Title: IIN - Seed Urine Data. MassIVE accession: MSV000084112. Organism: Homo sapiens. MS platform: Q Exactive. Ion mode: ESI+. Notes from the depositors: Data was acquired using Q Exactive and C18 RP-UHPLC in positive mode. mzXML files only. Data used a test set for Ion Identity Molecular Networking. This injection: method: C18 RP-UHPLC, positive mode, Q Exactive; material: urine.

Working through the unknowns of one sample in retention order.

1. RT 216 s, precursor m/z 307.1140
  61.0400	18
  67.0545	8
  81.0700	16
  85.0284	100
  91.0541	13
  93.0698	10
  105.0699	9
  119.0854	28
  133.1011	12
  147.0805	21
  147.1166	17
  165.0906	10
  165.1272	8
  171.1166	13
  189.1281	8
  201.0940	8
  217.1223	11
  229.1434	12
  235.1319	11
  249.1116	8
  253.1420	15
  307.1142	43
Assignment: Ion formula probably C14H20NaO6+. Confidence 0.63.
Fragment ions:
  67.0545 C5H7+
  81.0700 C6H9+
  85.0284 C4H5O2+
  91.0541 C7H7+
  93.0698 C7H9+
  105.0699 C8H9+
  119.0854 C9H11+ (C5H9NaO6 lost)
  133.1011 C10H13+ (C4H7NaO6 lost)
  147.0805 C10H11O+ (C4H9NaO5 lost)
  147.1166 C11H15+ (C3H5NaO6 lost)
  165.0906 C10H13O2+ (C4H7NaO4 lost)
  165.1272 C11H17O+ (C3H3NaO5 lost)
  171.1166 C13H15+ (CH5NaO6 lost)
  189.1281 C13H17O+ (CH3NaO5 lost)
  249.1116 C14H17O4+ (H3NaO2 lost)
  307.1142 precursor

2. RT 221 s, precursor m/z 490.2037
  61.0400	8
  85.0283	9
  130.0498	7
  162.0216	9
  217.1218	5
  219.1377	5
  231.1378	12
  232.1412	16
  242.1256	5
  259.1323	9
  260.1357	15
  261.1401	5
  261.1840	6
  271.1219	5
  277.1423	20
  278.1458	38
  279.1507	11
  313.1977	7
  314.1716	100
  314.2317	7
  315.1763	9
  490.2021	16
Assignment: Losses from the precursor: C6H8O6 to 314.1716. By mass alone: 130.0498 C5H8NO3+, 85.0283 C4H5O2+.

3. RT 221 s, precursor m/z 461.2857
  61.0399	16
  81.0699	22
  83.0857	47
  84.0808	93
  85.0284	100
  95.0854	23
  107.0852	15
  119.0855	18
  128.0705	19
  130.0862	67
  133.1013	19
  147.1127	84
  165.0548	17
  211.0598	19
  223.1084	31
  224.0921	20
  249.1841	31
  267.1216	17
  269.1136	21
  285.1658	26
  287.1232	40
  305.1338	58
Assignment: Candidate ion formulas, none certain: C22H41N2O8+ 0.54. Under C22H41N2O8+: fragment formulas: 305.1338 C12H21N2O7+, 287.1232 C12H19N2O6+, 285.1658 C10H25N2O7+, 249.1841 C16H25O2+, 224.0921 C11H14NO4+, 223.1084 C11H15N2O3+, 211.0598 C10H11O5+, 165.0548 C9H9O3+, 147.1127 C6H15N2O2+, 133.1013 C10H13+, 130.0862 C6H12NO2+, 128.0705 C6H10NO2+, 119.0855 C9H11+, 107.0852 C8H11+, 95.0854 C7H11+, 85.0284 C4H5O2+, 84.0808 C5H10N+, 83.0857 C6H11+, 81.0699 C6H9+.

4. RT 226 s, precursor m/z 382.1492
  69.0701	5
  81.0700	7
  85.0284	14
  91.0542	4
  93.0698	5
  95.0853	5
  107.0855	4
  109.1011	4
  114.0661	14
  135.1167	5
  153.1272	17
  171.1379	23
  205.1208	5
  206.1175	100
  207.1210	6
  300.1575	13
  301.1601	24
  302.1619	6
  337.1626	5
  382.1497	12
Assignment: Losses from the precursor: C6H8O6 to 206.1175. By mass alone: 171.1379 C10H19O2+, 153.1272 C10H17O+, 135.1167 C10H15+, 114.0661 C4H8N3O+, 95.0853 C7H11+, 93.0698 C7H9+, 85.0284 C4H5O2+, 81.0700 C6H9+, 69.0701 C5H9+.

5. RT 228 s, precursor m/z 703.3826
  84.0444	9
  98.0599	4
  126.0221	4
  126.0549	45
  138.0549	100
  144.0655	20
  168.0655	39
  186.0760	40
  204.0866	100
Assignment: [M+H]+ of C34H58N2O11S; a weak lead is CC(=O)NC1C(OC2CCC3(C)C(C2)CC(O)C2C3CCC3(C)C(C(C)CCC(=O)NCCS(=O)(=O)O)CCC23)OC(CO)C(O)C1O or something close to it. Confidence 0.52.
Fragment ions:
  84.0444 C4H6NO+
  98.0599 C5H8NO+
  126.0221 C2H8NO3S+
  126.0549 C6H8NO2+
  138.0549 C7H8NO2+
  144.0655 C6H10NO3+
  168.0655 C8H10NO3+
  186.0760 C8H12NO4+
  204.0866 C8H14NO5+
Chance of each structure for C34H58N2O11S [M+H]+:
  CC(=O)NC1C(OC2CCC3(C)C(C2)CC(O)C2C3CCC3(C)C(C(C)CCC(=O)NCCS(=O)(=O)O)CCC23)OC(CO)C(O)C1O (0.36)
  CC(=O)NC1C(OC2CCC3(C)C(CCC4C3CC(O)C3(C)C(C(C)CCC(=O)NCCS(=O)(=O)O)CCC43)C2)OC(CO)C(O)C1O (0.10)
  CC(=O)NC1C(OC2CC3CC(O)CCC3(C)C3CCC4(C)C(C(C)CCC(=O)NCCS(=O)(=O)O)CCC4C23)OC(CO)C(O)C1O (in silico) (0.05)
  something else (0.49)

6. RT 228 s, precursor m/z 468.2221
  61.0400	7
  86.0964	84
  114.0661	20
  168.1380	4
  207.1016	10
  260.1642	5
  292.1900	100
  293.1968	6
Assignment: C23H34NO9+; most likely C23H33NO9 as [M+H]+. No structure assigned. Confidence 0.83.
Fragment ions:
  86.0964 C5H12N+
  168.1380 C10H18NO+
  207.1016 C12H15O3+
  260.1642 C16H22NO2+
  292.1900 C17H26NO3+ (C6H8O6 lost)
  293.1968 C14H29O6+ (C9H5NO3 lost)
Chance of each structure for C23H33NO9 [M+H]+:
  COc1cc(CCCCC(=O)N2CCCCC2)ccc1OC1OC(C(=O)O)C(O)C(O)C1O (in silico) (0.18)
  something else (0.82)

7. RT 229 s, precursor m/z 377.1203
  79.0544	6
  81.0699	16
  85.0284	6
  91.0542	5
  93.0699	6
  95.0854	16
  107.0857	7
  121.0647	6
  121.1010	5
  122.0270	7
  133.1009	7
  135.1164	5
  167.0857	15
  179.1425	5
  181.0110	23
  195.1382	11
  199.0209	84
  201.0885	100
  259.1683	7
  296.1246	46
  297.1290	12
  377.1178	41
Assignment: C17H22NaO8+; most likely C17H22O8 as [M+Na]+. No structure assigned. Confidence 0.79.
Fragment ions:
  79.0544 C6H7+
  81.0699 C6H9+
  85.0284 C4H5O2+
  91.0542 C7H7+
  93.0699 C7H9+
  95.0854 C7H11+
  107.0857 C8H11+
  121.0647 C8H9O+
  121.1010 C9H13+
  133.1009 C10H13+
  135.1164 C10H15+
  167.0857 C13H11+
  179.1425 C12H19O+ (C5H3NaO7 lost)
  181.0110 C6H6NaO5+ (C11H16O3 lost)
  195.1382 C12H19O2+ (C5H3NaO6 lost)
  199.0209 C6H8NaO6+ (C11H14O2 lost)
  201.0885 C11H14NaO2+ (C6H8O6 lost)
  296.1246 C15H20O6+•
  377.1178 precursor

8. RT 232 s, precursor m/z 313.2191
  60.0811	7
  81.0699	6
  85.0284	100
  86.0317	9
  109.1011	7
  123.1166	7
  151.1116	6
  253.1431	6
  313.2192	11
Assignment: By mass alone: 151.1116 C10H15O+, 123.1166 C9H15+, 109.1011 C8H13+, 85.0284 C4H5O2+, 81.0699 C6H9+, 60.0811 C3H10N+. Possible markers: 85.0284 (the acylcarnitine marker).

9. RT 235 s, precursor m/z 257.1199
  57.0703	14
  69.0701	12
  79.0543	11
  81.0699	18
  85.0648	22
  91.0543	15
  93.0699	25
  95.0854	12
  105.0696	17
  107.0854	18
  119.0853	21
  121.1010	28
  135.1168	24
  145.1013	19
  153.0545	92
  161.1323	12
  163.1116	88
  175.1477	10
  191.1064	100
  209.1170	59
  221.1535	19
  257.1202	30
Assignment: Candidate ion formulas, none certain: C13H21O3S+ 0.43. Losses from the precursor: CH4S to 209.1170. By mass alone: 163.1116 C11H15O+, 161.1323 C12H17+, 153.0545 C8H9O3+, 135.1168 C10H15+, 121.1010 C9H13+, 119.0853 C9H11+, 107.0854 C8H11+, 105.0696 C8H9+, 95.0854 C7H11+, 93.0699 C7H9+, 91.0543 C7H7+, 85.0648 C5H9O+, 81.0699 C6H9+, 79.0543 C6H7+, 69.0701 C5H9+, 57.0703 C4H9+. Possible markers: 91.0543 (benzyl or tropylium).

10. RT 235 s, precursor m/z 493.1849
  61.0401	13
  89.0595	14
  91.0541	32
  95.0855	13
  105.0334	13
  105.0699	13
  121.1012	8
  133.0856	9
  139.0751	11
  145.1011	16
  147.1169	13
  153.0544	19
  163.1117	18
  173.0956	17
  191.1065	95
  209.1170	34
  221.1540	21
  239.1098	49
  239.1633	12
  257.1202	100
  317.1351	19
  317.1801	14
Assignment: Candidate ion formulas, none certain: C20H33N2O10S+ 0.08. By mass alone: 163.1117 C11H15O+, 153.0544 C8H9O3+, 147.1169 C11H15+, 145.1011 C11H13+, 121.1012 C9H13+, 105.0699 C8H9+, 95.0855 C7H11+, 91.0541 C7H7+, 89.0595 C4H9O2+. Possible markers: 91.0541 (benzyl or tropylium).

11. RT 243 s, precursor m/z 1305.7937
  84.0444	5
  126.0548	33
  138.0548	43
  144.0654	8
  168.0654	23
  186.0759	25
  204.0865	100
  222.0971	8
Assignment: Ion formula probably C68H113N4O20+. Another ion of the same compound would help confirm this. Confidence 0.77.
Fragment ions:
  84.0444 C4H6NO+
  126.0548 C6H8NO2+
  138.0548 C7H8NO2+
  144.0654 C6H10NO3+
  168.0654 C8H10NO3+
  186.0759 C8H12NO4+
  204.0865 C8H14NO5+
  222.0971 C8H16NO6+

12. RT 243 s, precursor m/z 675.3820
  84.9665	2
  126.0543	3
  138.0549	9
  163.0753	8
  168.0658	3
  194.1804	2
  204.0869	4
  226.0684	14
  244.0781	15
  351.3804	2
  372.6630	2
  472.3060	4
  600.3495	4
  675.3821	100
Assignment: Ion formula probably C34H56N2NaO10+. Confidence 0.79.
Fragment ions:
  126.0543 C6H8NO2+
  138.0549 C7H8NO2+
  163.0753 C10H11O2+
  168.0658 C8H10NO3+
  204.0869 C8H14NO5+
  226.0684 C8H13NNaO5+
  244.0781 C8H15NNaO6+
  472.3060 C28H42NO5+
  600.3495 C32H51NNaO8+ (C2H5NO2 lost)
  675.3821 precursor
Chance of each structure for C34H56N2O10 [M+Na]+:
  CC(=O)NC1C(OC2CCC3(C)C(C2)CC(O)C2C3CCC3(C)C(C(C)CCC(=O)NCC(=O)O)CCC23)OC(CO)C(O)C1O (0.34)
  CC(=O)NC1C(OC2CCC3(C)C(CCC4C3CC(O)C3(C)C(C(C)CCC(=O)NCC(=O)O)CCC43)C2)OC(CO)C(O)C1O (0.30)
  CC(=O)NC1C(OC2CC3CC(O)CCC3(C)C3CCC4(C)C(C(C)CCC(=O)NCC(=O)O)CCC4C23)OC(CO)C(O)C1O (0.09)
  something else (0.27)

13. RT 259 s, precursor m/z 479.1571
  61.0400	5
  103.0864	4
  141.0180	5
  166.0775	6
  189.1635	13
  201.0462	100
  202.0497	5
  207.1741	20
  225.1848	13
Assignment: Candidate ion formulas, none certain: C22H28N2O8P+ 0.33.

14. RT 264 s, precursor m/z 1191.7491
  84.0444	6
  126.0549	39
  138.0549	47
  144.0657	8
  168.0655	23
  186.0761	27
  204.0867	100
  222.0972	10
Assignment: [2M+H]+ of C32H53NO9; a weak lead is CC(=O)NC1C(OC2CC3C4CCC(C(C)CCC(=O)O)C4(C)CCC3C3(C)CCC(O)CC23)OC(CO)C(O)C1O or something close to it. Likely class: Steroids and steroid derivatives. Another ion of the same compound would help confirm this. Confidence 0.51.
Fragment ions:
  84.0444 C4H6NO+
  126.0549 C6H8NO2+
  138.0549 C7H8NO2+
  144.0657 C6H10NO3+
  168.0655 C8H10NO3+
  186.0761 C8H12NO4+
  204.0867 C8H14NO5+
  222.0972 C8H16NO6+

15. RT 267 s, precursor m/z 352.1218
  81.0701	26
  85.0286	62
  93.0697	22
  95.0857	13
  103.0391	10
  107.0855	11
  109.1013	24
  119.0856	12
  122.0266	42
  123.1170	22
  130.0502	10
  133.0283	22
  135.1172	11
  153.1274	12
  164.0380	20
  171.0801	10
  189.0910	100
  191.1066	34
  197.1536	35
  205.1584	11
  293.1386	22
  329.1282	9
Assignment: Candidate ion formulas, none certain: C17H22NO5S+ 0.42. By mass alone: 153.1274 C10H17O+, 135.1172 C10H15+, 130.0502 C5H8NO3+, 123.1170 C9H15+, 119.0856 C9H11+, 109.1013 C8H13+, 107.0855 C8H11+, 103.0391 C4H7O3+, 95.0857 C7H11+, 93.0697 C7H9+, 85.0286 C4H5O2+, 81.0701 C6H9+.
